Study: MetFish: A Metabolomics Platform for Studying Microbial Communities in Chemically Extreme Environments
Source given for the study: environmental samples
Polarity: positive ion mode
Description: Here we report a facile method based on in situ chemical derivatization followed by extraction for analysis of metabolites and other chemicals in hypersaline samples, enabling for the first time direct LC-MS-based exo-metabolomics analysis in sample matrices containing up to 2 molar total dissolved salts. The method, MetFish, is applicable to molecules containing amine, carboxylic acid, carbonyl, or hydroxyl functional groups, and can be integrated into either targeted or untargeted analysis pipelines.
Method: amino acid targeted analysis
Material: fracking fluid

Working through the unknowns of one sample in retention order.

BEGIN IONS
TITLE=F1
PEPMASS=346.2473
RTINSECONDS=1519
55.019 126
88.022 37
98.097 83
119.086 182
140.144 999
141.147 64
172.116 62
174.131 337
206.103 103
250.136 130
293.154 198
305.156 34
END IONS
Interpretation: Small ions: 140.144 C9H18N+, 119.086 C9H11+, 98.097 C6H12N+, 55.019 C3H3O+.

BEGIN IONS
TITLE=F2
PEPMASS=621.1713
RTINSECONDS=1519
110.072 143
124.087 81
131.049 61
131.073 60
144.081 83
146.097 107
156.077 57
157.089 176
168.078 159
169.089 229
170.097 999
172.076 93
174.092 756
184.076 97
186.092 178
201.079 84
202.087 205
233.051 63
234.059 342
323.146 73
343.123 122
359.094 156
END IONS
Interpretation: Small ions: 156.077 C6H10N3O2+, 146.097 C10H12N+, 144.081 C10H10N+, 124.087 C6H10N3+, 110.072 C5H8N3+.

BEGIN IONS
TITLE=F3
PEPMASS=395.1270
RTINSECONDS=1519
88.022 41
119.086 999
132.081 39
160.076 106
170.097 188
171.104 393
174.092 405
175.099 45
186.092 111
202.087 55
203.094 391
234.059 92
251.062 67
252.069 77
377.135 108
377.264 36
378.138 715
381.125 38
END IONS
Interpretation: Small ions: 119.086 C9H11+.

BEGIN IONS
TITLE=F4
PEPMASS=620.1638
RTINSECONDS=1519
90.095 240
144.081 177 C10H10N+
168.081 149 C12H10N+
169.089 395 C7H10FN4+
170.097 999
171.105 212
172.076 280
174.092 960
184.076 157
186.092 456
201.079 256
202.087 217
234.059 713 C6H15Cl2FN3O+
235.067 308
292.112 192
294.128 197
323.146 734
325.109 157
326.118 329
343.123 292
387.171 184
465.139 654
END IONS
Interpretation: Ion formula probably C32H29Cl2FN5O3+. Another ion of the same compound would help confirm this.

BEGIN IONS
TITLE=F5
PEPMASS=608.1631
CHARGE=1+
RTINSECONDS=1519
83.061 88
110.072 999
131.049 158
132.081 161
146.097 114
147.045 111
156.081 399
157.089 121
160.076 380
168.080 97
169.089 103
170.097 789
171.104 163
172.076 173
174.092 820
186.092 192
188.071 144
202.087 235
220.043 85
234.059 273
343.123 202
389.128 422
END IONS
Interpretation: Small ions: 156.081 C11H10N+, 146.097 C10H12N+, 132.081 C9H10N+, 110.072 C5H8N3+, 83.061 C4H7N2+. Possible markers: 110.072 (histidine immonium).

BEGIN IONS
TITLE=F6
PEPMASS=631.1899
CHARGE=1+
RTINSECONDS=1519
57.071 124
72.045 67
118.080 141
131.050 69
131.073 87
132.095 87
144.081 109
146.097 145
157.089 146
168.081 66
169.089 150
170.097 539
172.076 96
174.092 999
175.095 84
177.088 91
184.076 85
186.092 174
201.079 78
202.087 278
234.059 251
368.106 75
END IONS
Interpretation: Small ions: 146.097 C10H12N+, 144.081 C10H10N+, 72.045 C3H6NO+, 57.071 C4H9+.

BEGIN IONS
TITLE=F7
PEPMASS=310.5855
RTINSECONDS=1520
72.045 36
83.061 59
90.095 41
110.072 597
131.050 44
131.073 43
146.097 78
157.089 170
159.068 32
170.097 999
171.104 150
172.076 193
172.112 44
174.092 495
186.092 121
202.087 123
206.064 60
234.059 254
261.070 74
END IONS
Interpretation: Small ions: 110.072 C5H8N3+, 83.061 C4H7N2+. Possible markers: 110.072 (histidine immonium).

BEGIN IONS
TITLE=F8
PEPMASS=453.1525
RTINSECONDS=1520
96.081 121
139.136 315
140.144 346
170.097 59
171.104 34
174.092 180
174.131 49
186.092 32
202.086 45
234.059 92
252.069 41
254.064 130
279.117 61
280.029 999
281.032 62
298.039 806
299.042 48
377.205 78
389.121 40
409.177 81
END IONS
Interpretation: Small ions: 140.144 C9H18N+, 96.081 C6H10N+.

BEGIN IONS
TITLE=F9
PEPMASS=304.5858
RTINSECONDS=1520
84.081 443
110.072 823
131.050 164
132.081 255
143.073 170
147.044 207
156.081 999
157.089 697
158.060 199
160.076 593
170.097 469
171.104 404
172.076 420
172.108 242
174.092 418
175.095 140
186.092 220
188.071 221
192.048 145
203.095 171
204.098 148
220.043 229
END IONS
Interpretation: Small ions: 84.081 C5H10N+. Possible markers: 84.081 (lysine or pipecolate immonium).

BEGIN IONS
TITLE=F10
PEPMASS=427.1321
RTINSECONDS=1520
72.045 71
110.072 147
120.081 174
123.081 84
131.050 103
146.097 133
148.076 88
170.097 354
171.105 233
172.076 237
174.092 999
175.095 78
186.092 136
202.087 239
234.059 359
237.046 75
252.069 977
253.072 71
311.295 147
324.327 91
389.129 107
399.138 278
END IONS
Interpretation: Neutral losses: CO to 399.138. Small ions: 146.097 C10H12N+, 123.081 C8H11O+, 120.081 C8H10N+, 110.072 C5H8N3+, 72.045 C3H6NO+. Possible markers: 120.081 (phenylalanine immonium). Candidate ion formulas, none certain: C14H19N8O8+, score 0.28.

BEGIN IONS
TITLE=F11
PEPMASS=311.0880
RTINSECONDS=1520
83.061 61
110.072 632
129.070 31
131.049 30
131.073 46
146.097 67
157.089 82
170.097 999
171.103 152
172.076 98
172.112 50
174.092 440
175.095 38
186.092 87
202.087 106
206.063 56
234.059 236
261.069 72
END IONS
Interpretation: Small ions: 110.072 C5H8N3+, 83.061 C4H7N2+. Possible markers: 110.072 (histidine immonium).

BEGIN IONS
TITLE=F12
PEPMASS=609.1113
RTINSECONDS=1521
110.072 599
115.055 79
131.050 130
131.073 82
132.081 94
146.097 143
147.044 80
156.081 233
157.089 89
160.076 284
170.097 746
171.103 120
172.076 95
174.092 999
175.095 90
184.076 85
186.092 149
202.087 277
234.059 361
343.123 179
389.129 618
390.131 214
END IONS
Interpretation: Small ions: 156.081 C11H10N+, 146.097 C10H12N+, 132.081 C9H10N+, 115.055 C9H7+, 110.072 C5H8N3+. Possible markers: 110.072 (histidine immonium).

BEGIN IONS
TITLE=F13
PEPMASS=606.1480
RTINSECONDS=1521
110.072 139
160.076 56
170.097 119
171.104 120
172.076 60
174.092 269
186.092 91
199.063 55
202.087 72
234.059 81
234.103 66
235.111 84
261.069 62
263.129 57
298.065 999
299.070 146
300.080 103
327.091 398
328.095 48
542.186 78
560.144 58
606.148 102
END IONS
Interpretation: Small ions: 110.072 C5H8N3+.

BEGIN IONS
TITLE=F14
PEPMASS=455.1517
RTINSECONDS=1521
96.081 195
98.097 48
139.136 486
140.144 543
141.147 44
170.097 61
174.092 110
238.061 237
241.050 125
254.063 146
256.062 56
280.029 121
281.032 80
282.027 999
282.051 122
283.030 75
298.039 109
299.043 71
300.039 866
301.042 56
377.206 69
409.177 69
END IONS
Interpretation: Small ions: 140.144 C9H18N+, 96.081 C6H10N+.

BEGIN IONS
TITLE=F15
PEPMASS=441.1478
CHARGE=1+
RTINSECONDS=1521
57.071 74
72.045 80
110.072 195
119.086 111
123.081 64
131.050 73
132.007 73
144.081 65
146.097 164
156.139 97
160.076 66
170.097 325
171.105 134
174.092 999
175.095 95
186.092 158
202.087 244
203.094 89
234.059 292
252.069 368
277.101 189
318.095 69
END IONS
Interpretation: Small ions: 146.097 C10H12N+, 144.081 C10H10N+, 123.081 C8H11O+, 119.086 C9H11+, 110.072 C5H8N3+, 72.045 C3H6NO+, 57.071 C4H9+. Possible markers: 110.072 (histidine immonium). Candidate ion formulas, none certain: C15H29N4O7S2+, score 0.08.
